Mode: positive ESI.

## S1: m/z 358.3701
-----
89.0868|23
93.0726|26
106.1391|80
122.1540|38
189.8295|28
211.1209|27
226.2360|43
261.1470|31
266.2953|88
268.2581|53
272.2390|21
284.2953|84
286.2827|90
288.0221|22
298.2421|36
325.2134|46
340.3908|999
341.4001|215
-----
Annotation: Ion formula probably C22H48NO2+. Much of the strong signal is not assigned to this ion. RT = 1483 s

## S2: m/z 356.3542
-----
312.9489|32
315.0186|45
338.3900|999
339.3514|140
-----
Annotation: C22H46NO2+; most likely C22H45NO2 as [M+H]+. No structure assigned. Much of the strong signal is not assigned to this ion. RT = 1505 s

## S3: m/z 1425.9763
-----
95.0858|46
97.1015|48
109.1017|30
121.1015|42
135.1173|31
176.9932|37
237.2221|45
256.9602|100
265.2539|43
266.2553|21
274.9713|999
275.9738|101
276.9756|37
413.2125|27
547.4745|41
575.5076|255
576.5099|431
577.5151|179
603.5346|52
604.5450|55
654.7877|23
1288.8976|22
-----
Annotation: Ion formula probably C77H142NaO17P2+. What was isolated is the M+2 isotope of that ion. RT = 1506 s

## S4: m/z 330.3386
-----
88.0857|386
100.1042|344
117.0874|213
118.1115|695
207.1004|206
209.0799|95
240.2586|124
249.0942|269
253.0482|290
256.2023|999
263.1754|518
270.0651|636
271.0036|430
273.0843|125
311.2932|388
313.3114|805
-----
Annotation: Composition C20H44NO2+; not identified further. Much of the strong signal is not assigned to this ion. RT = 1490 s

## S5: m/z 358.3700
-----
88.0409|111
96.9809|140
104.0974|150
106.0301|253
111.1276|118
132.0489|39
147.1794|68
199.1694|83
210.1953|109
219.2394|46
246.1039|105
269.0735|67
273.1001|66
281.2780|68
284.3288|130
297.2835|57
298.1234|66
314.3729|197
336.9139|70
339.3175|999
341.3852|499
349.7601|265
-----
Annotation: Ion formula probably C22H48NO2+. RT = 1508 s

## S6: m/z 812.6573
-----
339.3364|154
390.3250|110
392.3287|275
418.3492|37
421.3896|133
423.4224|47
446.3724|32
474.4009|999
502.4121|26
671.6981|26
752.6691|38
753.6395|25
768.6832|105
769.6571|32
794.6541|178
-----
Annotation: Composition C47H91NO7P+; not identified further. Likely class: Glycerophospholipids. A better scan would help confirm this. RT = 1499 s.
Annotated peaks: m/z 423.4224 C28H55O2+

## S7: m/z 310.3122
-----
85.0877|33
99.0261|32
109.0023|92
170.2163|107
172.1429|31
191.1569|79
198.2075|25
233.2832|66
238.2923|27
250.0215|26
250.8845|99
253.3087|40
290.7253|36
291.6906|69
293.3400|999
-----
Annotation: Ion formula probably C20H40NO+. A better scan would help confirm this. Much of the strong signal is not assigned to this ion. RT = 1485 s

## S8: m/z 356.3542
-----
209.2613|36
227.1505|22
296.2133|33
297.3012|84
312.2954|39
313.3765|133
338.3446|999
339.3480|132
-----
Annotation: C22H46NO2+; most likely C22H45NO2 as [M+H]+. No structure assigned. RT = 1487 s.
Annotated peaks: m/z 338.3446 C22H44NO+ (loss of H2O)
Possible structures for C22H45NO2 [M+H]+ (probability): N-butyl-12-hydroxyoctadecanamide, CCCCCCC(O)CCCCCCCCCCC(=O)NCCCC (0.12); 6-(hexadecylamino)hexanoic acid, CCCCCCCCCCCCCCCCNCCCCCC(=O)O (0.05); other (0.83)

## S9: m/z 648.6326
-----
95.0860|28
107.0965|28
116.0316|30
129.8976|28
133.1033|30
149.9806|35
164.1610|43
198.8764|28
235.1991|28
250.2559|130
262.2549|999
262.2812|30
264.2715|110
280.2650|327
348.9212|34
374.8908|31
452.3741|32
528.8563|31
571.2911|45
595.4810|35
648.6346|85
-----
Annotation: C42H82NO3+; most likely C42H81NO3 as [M+H]+. No structure assigned. A better scan would help confirm this. RT = 1488 s.
Annotated peaks: m/z 648.6346 C42H82NO3+ (precursor); m/z 280.2650 C18H34NO+; m/z 262.2549 C18H32N+

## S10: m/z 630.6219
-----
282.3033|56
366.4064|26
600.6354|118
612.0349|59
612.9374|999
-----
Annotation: Composition C42H80NO2+; not identified further. A better scan would help confirm this. Much of the strong signal is not assigned to this ion. RT = 1476 s

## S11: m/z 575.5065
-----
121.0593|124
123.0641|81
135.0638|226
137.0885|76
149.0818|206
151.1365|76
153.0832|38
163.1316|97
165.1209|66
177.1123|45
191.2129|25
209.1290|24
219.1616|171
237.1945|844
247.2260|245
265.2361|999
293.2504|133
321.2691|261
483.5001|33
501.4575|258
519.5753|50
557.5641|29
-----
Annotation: Ion formula probably C37H67O4+. A better scan would help confirm this. Much of the strong signal is not assigned to this ion. RT = 1503 s

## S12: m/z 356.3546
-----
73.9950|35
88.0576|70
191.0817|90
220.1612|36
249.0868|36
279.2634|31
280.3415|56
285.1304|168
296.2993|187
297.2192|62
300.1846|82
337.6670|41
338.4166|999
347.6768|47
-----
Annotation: Ion formula probably C22H46NO2+. Much of the strong signal is not assigned to this ion. RT = 1479 s

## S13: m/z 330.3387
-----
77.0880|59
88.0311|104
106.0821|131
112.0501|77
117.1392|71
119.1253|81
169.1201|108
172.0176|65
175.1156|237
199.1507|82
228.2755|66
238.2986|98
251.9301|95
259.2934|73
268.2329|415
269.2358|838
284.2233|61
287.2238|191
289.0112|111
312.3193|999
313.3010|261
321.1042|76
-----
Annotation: Ion formula probably C20H44NO2+. Much of the strong signal is not assigned to this ion. RT = 1508 s

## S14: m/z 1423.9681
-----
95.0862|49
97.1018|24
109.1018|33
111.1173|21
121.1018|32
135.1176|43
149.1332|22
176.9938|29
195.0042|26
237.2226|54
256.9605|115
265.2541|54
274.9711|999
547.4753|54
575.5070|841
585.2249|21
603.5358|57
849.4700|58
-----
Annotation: Tentatively the lipid CL 68:4 (C77H142O17P2, [M+Na]+). RT = 1503 s.
Annotated peaks: m/z 274.9711 C3H10NaO9P2+; m/z 265.2541 C18H33O+; m/z 256.9605 C3H8NaO8P2+; m/z 237.2226 C16H29O+; m/z 135.1176 C10H15+; m/z 95.0862 C7H11+

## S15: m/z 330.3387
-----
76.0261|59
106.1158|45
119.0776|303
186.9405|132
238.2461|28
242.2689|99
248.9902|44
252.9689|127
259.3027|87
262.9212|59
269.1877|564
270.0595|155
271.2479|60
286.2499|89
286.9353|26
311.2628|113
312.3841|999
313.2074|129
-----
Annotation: Ion formula probably C20H44NO2+. Much of the strong signal is not assigned to this ion. RT = 1481 s

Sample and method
Sample origin: Homo sapiens
Mass spectrometer: LTQ Orbitrap Velos
Material: cells
Strain: HEK293T
Time: 48 h
Treatment: GFP plasmid
Dataset: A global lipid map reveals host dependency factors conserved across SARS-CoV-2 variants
Keywords: SARS-CoV-2, coronavirus, COVID-19, lipidomics, triacylglycerol, lipid droplets
